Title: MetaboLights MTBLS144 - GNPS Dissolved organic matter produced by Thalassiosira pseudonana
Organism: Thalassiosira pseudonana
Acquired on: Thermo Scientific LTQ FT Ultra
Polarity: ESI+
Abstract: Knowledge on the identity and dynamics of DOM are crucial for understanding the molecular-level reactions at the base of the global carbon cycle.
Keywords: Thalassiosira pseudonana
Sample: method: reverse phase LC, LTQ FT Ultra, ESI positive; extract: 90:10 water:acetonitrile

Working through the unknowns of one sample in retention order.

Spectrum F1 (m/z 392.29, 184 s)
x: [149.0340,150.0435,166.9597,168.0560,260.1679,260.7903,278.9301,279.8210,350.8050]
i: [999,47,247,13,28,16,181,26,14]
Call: Reads as siloxane background ion. A better scan would help confirm this. Estimated probability 0.93.

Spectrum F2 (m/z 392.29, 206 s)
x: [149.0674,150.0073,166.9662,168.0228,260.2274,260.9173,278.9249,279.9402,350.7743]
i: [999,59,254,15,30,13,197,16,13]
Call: Reads as siloxane background ion. A better scan would help confirm this. Estimated probability 0.93.

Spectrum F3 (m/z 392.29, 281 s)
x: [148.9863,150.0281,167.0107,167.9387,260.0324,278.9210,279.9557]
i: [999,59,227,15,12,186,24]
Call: Reads as siloxane background ion. A better scan would help confirm this. Estimated probability 0.93.

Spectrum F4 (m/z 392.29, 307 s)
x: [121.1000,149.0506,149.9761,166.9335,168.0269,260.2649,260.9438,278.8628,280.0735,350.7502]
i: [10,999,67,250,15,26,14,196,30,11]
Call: Reads as siloxane background ion. A better scan would help confirm this. Estimated probability 0.93.

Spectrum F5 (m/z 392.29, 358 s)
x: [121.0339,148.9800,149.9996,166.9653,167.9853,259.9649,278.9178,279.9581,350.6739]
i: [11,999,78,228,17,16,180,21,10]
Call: Reads as siloxane background ion. A better scan would help confirm this. Estimated probability 0.93.

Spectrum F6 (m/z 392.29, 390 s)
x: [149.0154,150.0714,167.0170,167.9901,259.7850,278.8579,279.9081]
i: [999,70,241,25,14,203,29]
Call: Reads as siloxane background ion. A better scan would help confirm this. Estimated probability 0.93.

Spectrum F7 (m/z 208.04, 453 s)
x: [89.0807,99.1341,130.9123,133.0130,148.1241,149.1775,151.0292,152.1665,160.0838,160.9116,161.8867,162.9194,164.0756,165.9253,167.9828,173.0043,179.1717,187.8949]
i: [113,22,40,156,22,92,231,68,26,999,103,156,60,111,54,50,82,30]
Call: Reads as inorganic or metal-containing ion. A better scan would help confirm this. Estimated probability 0.73.

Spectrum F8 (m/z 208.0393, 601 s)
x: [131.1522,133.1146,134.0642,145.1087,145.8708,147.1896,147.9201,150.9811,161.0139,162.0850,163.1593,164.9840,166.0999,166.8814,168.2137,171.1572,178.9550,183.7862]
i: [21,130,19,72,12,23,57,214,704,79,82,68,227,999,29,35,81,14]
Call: Reads as inorganic or metal-containing ion. A better scan would help confirm this. Estimated probability 0.78.

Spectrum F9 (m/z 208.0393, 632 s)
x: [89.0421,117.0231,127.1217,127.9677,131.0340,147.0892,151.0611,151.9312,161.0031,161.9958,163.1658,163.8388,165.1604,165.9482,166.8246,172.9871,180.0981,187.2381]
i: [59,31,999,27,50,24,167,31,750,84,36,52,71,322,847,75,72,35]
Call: Reads as inorganic or metal-containing ion. A better scan would help confirm this. Estimated probability 0.74.

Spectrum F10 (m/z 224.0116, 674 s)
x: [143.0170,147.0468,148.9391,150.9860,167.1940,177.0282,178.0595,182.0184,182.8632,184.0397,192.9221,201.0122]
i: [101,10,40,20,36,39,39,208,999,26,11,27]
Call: Reads as inorganic or metal-containing ion. A better scan would help confirm this. Estimated probability 0.77.

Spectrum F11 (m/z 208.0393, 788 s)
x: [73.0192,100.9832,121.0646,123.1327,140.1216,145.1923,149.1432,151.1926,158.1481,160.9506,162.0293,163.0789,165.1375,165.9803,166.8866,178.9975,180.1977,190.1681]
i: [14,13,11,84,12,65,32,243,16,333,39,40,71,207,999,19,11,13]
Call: Reads as inorganic or metal-containing ion. A better scan would help confirm this. Estimated probability 0.77.

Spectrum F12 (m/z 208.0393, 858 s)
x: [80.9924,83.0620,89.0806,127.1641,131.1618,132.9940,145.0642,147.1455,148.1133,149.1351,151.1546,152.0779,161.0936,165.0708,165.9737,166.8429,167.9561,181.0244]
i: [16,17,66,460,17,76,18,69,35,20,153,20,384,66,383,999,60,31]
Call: Reads as inorganic or metal-containing ion. A better scan would help confirm this. Estimated probability 0.78.

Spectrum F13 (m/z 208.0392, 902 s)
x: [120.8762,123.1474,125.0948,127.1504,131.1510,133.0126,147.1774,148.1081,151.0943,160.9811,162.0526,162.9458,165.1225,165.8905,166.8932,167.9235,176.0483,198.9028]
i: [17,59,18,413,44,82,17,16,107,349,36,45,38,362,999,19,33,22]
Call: Reads as inorganic or metal-containing ion. A better scan would help confirm this. Estimated probability 0.78.

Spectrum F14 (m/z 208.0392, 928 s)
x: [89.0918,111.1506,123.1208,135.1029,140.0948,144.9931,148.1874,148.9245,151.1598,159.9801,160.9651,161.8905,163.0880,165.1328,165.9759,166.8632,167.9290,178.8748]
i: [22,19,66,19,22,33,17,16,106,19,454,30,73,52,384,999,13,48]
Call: Reads as inorganic or metal-containing ion. A better scan would help confirm this. Estimated probability 0.78.

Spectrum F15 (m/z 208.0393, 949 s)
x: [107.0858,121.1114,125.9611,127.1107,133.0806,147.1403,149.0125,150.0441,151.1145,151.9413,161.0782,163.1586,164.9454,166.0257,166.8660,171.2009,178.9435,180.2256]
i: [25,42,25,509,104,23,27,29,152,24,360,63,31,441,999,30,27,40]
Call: Reads as inorganic or metal-containing ion. A better scan would help confirm this. Estimated probability 0.78.

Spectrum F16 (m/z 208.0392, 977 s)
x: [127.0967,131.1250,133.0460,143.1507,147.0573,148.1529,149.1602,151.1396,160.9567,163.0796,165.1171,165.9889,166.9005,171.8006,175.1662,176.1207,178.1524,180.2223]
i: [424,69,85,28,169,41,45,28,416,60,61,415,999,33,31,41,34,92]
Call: Reads as inorganic or metal-containing ion. A better scan would help confirm this. Estimated probability 0.68.

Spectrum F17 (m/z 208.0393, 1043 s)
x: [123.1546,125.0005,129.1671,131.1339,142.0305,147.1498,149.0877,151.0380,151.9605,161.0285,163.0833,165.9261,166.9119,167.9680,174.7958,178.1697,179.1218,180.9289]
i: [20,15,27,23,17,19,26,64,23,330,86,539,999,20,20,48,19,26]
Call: Reads as inorganic or metal-containing ion. A better scan would help confirm this. Estimated probability 0.78.

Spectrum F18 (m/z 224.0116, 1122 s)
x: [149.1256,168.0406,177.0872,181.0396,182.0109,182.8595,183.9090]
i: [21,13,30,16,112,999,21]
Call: Reads as inorganic or metal-containing ion. A better scan would help confirm this. Estimated probability 0.78.

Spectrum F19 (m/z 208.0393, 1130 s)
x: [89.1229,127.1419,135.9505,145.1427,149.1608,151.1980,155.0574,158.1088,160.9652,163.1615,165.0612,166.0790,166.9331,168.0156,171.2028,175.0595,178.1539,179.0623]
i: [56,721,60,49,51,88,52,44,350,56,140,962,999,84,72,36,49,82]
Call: Reads as inorganic or metal-containing ion. A better scan would help confirm this. Estimated probability 0.76.

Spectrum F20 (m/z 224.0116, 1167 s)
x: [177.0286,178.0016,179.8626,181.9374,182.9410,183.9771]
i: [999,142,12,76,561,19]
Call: Reads as inorganic or metal-containing ion. A better scan would help confirm this. Estimated probability 0.77.

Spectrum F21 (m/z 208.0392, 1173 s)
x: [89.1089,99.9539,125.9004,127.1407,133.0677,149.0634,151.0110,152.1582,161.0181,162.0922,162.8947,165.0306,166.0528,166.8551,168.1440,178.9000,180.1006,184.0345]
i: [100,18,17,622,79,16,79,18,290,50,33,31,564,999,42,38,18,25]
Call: Reads as inorganic or metal-containing ion. A better scan would help confirm this. Estimated probability 0.78.

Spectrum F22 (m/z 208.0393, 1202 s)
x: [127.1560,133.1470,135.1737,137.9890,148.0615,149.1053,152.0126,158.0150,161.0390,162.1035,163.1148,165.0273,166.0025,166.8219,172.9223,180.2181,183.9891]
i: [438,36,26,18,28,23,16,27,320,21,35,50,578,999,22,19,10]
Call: Reads as inorganic or metal-containing ion. A better scan would help confirm this. Estimated probability 0.78.

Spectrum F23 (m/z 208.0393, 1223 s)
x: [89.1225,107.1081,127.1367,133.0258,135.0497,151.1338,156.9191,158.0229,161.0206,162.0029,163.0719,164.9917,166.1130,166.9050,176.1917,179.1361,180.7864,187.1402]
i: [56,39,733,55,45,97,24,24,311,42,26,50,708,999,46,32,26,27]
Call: Reads as inorganic or metal-containing ion. A better scan would help confirm this. Estimated probability 0.77.

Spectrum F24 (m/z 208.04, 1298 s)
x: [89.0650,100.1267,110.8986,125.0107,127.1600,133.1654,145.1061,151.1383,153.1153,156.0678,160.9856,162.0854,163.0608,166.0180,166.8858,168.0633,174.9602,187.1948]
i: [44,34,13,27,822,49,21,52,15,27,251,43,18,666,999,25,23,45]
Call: Reads as inorganic or metal-containing ion. A better scan would help confirm this. Estimated probability 0.76.

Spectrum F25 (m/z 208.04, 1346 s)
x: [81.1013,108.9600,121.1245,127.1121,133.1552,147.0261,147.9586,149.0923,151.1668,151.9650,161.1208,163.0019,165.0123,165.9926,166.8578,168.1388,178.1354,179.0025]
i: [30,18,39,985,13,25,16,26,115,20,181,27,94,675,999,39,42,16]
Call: Reads as inorganic or metal-containing ion. A better scan would help confirm this. Estimated probability 0.78.
